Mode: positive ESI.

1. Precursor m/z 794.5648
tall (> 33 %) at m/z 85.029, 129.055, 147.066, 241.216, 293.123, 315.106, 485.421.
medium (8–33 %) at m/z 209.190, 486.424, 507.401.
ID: Ion formula probably C41H80NO13+. Another ion of the same compound would help confirm this. (p = 0.87). Observed at 18.0 min.
Assigned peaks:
  485.421 C29H57O5+
  293.123 C12H21O8+
  241.216 C15H29O2+
  209.190 C14H25O+
  147.066 C6H11O4+
  129.055 C6H9O3+
  85.029 C4H5O2+

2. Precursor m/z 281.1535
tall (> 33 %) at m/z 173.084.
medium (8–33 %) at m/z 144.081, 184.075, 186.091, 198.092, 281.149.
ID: Candidate ion formulas, none certain: C14H22ClN4+ (score 0.11, explains 100%). Observed at 12.4 min.

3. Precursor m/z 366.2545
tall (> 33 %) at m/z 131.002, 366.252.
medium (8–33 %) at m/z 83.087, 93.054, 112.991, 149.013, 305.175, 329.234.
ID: Fragments with one fitting formula: 93.054 C3H9O3+, 83.087 C6H11+. Observed at 12.8 min.

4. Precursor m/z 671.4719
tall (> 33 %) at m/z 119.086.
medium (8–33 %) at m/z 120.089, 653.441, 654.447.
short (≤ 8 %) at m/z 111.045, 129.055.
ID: Ion formula probably C40H64NO7+. What was isolated is the M+1 isotope of that ion. (p = 0.74). Observed at 19.5 min.

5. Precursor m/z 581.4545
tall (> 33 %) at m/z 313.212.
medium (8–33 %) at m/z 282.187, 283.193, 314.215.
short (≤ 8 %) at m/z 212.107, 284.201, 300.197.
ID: Candidate ion formulas, none certain: C33H61N2O6+ (score 0.21, explains 100%). Observed at 15.6 min.

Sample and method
Organism or sample type: Burkholderia
Acquired on: impact
Time: 48 h
Extract: ethyl acetate
Strain: Burkholderia multivorans CF-1
Medium: LB
Project: Burkholderia trimethoprim LB
MassIVE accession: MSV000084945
